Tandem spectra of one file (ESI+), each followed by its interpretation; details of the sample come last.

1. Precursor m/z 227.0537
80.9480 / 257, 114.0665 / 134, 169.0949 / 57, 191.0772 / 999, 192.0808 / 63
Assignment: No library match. No formula scored well. Precursor loses HCl to 191.0772. Small ions: 114.0665 C4H8N3O+. It comes off at 0.5 min.

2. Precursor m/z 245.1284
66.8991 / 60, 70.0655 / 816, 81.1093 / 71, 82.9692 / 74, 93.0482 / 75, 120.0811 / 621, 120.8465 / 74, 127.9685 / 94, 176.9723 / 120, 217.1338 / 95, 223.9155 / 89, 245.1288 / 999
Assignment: [M+H]+ of C14H16N2O2; a weak lead is cyclo(L-Phe-D-Pro), O=C1NC(Cc2ccccc2)C(=O)N2CCCC12 or something close to it. Likely class: Carboxylic acids and derivatives. It comes off at 0.1 min.
Fragment ions: 70.0655 = C4H8N+ | 120.0811 = C8H10N+ | 217.1338 = C13H17N2O+ (CO lost) | 245.1288 = C14H17N2O2+ (precursor)
Structure candidates for C14H16N2O2 [M+H]+, most likely first: cyclo(L-Phe-D-Pro), O=C1NC(Cc2ccccc2)C(=O)N2CCCC12 53% | other 47%

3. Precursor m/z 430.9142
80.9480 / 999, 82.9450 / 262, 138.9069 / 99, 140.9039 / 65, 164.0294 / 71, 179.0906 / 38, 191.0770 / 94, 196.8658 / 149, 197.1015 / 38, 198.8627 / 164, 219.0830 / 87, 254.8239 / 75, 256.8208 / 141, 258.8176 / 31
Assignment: Reads as inorganic or metal-containing ion. It comes off at 0.5 min.

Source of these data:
Organism or sample type: Staphylococcus aureus
Instrument: Q Exactive
Preparation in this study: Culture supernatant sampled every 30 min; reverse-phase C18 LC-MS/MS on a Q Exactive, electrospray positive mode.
This injection: strain: USA300; time: 190 min; material: culture supernatant; medium: cation-adjusted Mueller-Hinton broth; method: C18 reverse phase, positive ESI, Q Exactive
Dataset: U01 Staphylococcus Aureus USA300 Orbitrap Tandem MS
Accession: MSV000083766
